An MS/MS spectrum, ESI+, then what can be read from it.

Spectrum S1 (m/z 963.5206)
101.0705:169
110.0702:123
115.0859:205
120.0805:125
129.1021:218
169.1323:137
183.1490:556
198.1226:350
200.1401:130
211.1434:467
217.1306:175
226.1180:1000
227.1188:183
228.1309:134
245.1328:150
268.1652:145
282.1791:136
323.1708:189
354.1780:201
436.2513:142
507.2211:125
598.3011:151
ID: Low-mass fragments fit 120.0805 C8H10N+, 115.0859 C5H11N2O+, 101.0705 C4H9N2O+. No confident formula. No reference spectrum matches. Eluted at 5.0 min.

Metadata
Species: Homo sapiens
Acquired on: maXis
Extract: methanol-water (4:1)
Method: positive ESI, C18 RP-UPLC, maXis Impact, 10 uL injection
Clinical group: healthy
Material: breast milk
